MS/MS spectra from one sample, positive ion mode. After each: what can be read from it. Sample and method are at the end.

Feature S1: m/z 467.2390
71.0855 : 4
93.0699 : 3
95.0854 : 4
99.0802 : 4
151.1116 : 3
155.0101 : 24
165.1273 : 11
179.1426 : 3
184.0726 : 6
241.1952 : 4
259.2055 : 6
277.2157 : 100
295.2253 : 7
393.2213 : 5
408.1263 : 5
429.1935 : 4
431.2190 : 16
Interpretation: Precursor loses 2 H2O to 431.2190. Tentative formulas, best first: C21H40O9P+ 0.51. Top candidate: [M+H]+ of C21H39O9P. Assuming C21H40O9P+: main product ions: 431.2190 C21H36O7P+, 295.2253 C18H31O3+, 277.2157 C18H29O2+, 259.2055 C18H27O+, 165.1273 C11H17O+, 155.0101 C3H8O5P+, 99.0802 C6H11O+, 71.0855 C5H11+. It comes off at 13.3 min.

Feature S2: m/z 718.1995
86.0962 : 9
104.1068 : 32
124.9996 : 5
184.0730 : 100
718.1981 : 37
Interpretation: Fragments with one fitting formula: 104.1068 C5H14NO+, 86.0962 C5H12N+. Commonly read as 104.1068 (choline), though other structures fit. It comes off at 13.4 min.

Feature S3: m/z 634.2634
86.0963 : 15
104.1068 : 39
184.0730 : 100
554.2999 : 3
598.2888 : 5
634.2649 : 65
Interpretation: Fragments with one fitting formula: 104.1068 C5H14NO+, 86.0963 C5H12N+. Commonly read as 104.1068 (choline), though other structures fit. It comes off at 13.5 min.

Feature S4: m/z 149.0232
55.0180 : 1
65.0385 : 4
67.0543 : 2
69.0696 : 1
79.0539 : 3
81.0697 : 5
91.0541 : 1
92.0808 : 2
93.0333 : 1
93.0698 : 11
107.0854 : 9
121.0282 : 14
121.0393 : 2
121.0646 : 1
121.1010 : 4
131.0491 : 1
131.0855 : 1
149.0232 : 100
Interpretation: Composition C8H5O3+; not identified further. It comes off at 13.4 min.

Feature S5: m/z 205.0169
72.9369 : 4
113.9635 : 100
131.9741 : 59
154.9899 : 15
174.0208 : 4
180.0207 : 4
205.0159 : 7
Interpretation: Reads as inorganic or metal-containing ion. It comes off at 13.5 min.

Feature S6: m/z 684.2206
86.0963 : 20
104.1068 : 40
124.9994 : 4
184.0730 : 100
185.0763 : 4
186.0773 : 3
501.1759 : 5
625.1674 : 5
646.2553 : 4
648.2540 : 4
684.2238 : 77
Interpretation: Fragments with one fitting formula: 104.1068 C5H14NO+, 86.0963 C5H12N+. Commonly read as 104.1068 (choline), though other structures fit. It comes off at 13.4 min.

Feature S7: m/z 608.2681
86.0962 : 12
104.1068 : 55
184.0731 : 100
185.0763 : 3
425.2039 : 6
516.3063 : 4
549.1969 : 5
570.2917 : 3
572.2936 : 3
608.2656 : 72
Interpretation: Fragments with one fitting formula: 104.1068 C5H14NO+, 86.0962 C5H12N+. Commonly read as 104.1068 (choline), though other structures fit. It comes off at 13.5 min.

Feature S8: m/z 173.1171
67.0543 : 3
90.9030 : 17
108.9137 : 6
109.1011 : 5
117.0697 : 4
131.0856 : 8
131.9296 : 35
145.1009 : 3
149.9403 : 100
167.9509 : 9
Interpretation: Tentative composition C9H17O3+. The call may need more than this one scan. Much of the strong signal is not assigned to this ion. It comes off at 13.5 min.

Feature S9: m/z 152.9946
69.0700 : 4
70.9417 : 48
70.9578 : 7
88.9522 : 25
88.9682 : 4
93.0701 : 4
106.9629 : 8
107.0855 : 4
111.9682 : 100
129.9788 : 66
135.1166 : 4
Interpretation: Reads as inorganic or metal-containing ion. A better scan would help confirm this. It comes off at 13.4 min.

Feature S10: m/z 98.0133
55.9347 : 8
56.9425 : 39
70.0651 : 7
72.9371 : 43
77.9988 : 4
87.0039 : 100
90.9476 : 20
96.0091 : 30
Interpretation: Reads as inorganic or metal-containing ion. A better scan would help confirm this. It comes off at 13.4 min.

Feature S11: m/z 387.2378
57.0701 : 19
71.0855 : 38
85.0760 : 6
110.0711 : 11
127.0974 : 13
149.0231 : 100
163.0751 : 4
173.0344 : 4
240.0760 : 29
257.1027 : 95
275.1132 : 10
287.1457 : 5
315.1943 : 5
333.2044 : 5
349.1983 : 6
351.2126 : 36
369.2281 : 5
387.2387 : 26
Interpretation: Tentative composition C21H31N4O3+. It comes off at 13.4 min.
Annotated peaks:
  57.0701 C4H9+
  71.0855 C5H11+
  85.0760 C4H9N2+
  110.0711 C5H8N3+
  127.0974 C5H11N4+
  149.0231 C8H5O3+
  257.1027 C13H13N4O2+
  275.1132 C13H15N4O3+
  369.2281 C21H29N4O2+
  387.2387 precursor

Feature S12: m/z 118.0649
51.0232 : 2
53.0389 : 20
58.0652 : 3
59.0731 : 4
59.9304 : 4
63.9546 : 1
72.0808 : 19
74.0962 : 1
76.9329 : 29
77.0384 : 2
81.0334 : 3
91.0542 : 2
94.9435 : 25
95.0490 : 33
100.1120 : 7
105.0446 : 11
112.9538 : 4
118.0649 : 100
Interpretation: Composition C8H8N+; not identified further. It comes off at 13.3 min.

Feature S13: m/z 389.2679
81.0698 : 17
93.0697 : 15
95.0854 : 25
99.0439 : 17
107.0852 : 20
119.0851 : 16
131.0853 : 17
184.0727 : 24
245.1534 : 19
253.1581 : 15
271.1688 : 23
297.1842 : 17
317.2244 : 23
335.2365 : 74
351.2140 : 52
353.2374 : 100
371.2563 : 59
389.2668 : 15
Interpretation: Likely formula C24H36O4 ([M+H]+, ion C24H37O4+). It comes off at 13.5 min.
Annotated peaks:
  81.0698 C6H9+
  93.0697 C7H9+
  95.0854 C7H11+
  99.0439 C5H7O2+
  107.0852 C8H11+
  119.0851 C9H11+
  131.0853 C10H11+
  184.0727 C9H12O4+•
  245.1534 C16H21O2+
  271.1688 C18H23O2+
  335.2365 C24H31O+
  371.2563 C24H35O3+
  389.2668 precursor
Structure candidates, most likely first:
  30% 3,12-Diketocholanic acid, CC(CCC(=O)O)C1CCC2C3CCC4CC(=O)CCC4(C)C3CC(=O)C12C as [M+H]+
  15% 3beta-Hydroxy-11-oxo-5beta-chol-8-en-24-oic Acid, CC(CCC(=O)O)C1CCC2C3=C(C(=O)CC21C)C1(C)CCC(O)CC1CC3 as [M+H]+
  9% 7-Ketodeoxycholic acid, CC(CCC(=O)O)C1CCC2C3C(=O)CC4CC(O)CCC4(C)C3CC(O)C12C as [M+H-H2O]+
  9% 3alpha-Hydroxy-15-oxo-5beta-chol-8-en-24-oic Acid, CC(CCC(=O)O)C1CC(=O)C2C3=C(CCC21C)C1(C)CCC(O)CC1CC3 as [M+H]+
  37% other

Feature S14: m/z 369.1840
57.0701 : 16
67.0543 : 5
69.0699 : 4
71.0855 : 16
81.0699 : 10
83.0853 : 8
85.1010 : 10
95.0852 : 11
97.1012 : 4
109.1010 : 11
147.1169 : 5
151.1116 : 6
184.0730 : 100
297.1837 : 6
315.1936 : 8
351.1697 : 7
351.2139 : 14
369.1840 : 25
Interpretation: Fragments with one fitting formula: 151.1116 C10H15O+, 109.1010 C8H13+, 95.0852 C7H11+, 85.1010 C6H13+, 83.0853 C6H11+, 81.0699 C6H9+, 71.0855 C5H11+, 67.0543 C5H7+, 57.0701 C4H9+. Tentative formulas, best first: C18H29N2O4S+ 0.44. It comes off at 13.4 min.

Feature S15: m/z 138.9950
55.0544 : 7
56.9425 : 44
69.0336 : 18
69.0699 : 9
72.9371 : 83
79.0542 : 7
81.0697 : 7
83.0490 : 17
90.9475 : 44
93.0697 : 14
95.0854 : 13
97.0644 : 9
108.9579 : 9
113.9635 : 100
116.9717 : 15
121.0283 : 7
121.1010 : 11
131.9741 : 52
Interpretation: Reads as inorganic or metal-containing ion. It comes off at 13.4 min.

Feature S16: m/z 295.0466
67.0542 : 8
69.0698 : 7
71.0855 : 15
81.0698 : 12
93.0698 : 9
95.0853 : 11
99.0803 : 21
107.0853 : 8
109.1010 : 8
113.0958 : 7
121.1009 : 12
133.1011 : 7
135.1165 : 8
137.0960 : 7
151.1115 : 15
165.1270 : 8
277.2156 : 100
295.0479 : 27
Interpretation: Fragments with one fitting formula: 137.0960 C9H13O+, 113.0958 C7H13O+, 109.1010 C8H13+, 107.0853 C8H11+, 99.0803 C6H11O+, 95.0853 C7H11+, 93.0698 C7H9+, 81.0698 C6H9+, 71.0855 C5H11+, 69.0698 C5H9+, 67.0542 C5H7+. It comes off at 13.5 min.

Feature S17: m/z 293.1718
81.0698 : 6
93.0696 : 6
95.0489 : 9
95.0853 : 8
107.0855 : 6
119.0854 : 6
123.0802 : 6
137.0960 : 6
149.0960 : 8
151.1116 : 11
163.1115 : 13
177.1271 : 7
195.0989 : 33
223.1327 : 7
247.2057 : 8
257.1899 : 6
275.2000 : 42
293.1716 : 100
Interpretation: Composition C15H26NaO4+; not identified further. This ion alone may not settle the call. It comes off at 13.4 min.
Annotated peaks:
  81.0698 C6H9+
  93.0696 C7H9+
  95.0489 C6H7O+
  95.0853 C7H11+
  107.0855 C8H11+
  119.0854 C9H11+
  123.0802 C8H11O+
  137.0960 C9H13O+
  149.0960 C10H13O+
  151.1116 C10H15O+
  163.1115 C11H15O+
  177.1271 C12H17O+
  195.0989 C9H16NaO3+
  223.1327 C13H19O3+
  293.1716 precursor

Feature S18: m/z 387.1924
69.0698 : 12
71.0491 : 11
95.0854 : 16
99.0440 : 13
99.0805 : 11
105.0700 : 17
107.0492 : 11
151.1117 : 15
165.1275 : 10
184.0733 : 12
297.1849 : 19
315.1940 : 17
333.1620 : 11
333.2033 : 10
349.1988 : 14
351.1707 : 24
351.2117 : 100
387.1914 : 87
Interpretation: Precursor loses 2 H2O to 351.1707, 3 H2O to 333.1620. Fragments with one fitting formula: 165.1275 C11H17O+, 151.1117 C10H15O+, 107.0492 C7H7O+, 105.0700 C8H9+, 99.0805 C6H11O+, 99.0440 C5H7O2+, 95.0854 C7H11+, 71.0491 C4H7O+, 69.0698 C5H9+. It comes off at 13.5 min.

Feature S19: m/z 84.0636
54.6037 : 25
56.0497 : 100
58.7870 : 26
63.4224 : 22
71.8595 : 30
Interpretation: Composition C4H7N2+; not identified further. What was isolated is the M+1 isotope of that ion. It comes off at 13.4 min.

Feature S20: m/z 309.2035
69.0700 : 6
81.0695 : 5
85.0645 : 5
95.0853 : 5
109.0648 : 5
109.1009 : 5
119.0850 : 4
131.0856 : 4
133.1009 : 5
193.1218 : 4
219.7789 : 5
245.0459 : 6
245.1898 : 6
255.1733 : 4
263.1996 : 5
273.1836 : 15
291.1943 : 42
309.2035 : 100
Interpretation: Tentative composition C16H30NaO4+. The call may need more than this one scan. It comes off at 13.4 min.

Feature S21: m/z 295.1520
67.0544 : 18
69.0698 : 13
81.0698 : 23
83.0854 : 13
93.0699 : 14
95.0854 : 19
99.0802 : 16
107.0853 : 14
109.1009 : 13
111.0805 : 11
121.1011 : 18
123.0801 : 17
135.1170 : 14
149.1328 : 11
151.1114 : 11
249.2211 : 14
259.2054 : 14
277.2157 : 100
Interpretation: Tentative composition C14H24NaO5+. It comes off at 13.4 min.
Annotated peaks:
  67.0544 C5H7+
  69.0698 C5H9+
  81.0698 C6H9+
  83.0854 C6H11+
  93.0699 C7H9+
  95.0854 C7H11+
  99.0802 C6H11O+
  107.0853 C8H11+
  109.1009 C8H13+
  111.0805 C7H11O+
  121.1011 C9H13+
  123.0801 C8H11O+
  135.1170 C10H15+
  149.1328 C11H17+
  151.1114 C10H15O+

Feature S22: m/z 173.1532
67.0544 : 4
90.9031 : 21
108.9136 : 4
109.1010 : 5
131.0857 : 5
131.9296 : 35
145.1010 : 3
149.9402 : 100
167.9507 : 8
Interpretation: Tentative composition C10H21O2+. This ion alone may not settle the call. Much of the strong signal is not assigned to this ion. It comes off at 13.5 min.

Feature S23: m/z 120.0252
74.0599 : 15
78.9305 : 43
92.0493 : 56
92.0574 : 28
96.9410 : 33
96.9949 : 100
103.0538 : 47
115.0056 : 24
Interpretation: Not annotated. It comes off at 13.4 min.

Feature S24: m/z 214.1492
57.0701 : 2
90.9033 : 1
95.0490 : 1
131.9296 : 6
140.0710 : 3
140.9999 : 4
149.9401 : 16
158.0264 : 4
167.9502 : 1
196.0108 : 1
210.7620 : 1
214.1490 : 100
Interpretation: Unassigned. It comes off at 13.5 min.

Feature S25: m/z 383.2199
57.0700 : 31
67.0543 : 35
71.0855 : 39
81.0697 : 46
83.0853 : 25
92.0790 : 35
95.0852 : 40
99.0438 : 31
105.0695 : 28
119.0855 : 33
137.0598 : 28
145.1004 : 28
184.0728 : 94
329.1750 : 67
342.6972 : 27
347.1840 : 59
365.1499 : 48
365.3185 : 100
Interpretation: Fragments with one fitting formula: 145.1004 C11H13+, 137.0598 C8H9O2+, 119.0855 C9H11+, 105.0695 C8H9+, 99.0438 C5H7O2+, 95.0852 C7H11+, 83.0853 C6H11+, 81.0697 C6H9+, 71.0855 C5H11+, 67.0543 C5H7+, 57.0700 C4H9+. It comes off at 13.5 min.

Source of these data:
Organism: Homo sapiens
Preparation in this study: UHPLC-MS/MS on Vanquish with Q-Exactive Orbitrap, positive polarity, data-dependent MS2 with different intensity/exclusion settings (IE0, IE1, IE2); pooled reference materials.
This injection: method: LC-MS/MS positive, data-dependent MS2 setting IE2; material: serum (reference material SRM 909c)
Title: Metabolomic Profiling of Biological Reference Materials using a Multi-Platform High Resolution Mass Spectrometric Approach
Tags: Metabolomics, Biofluid
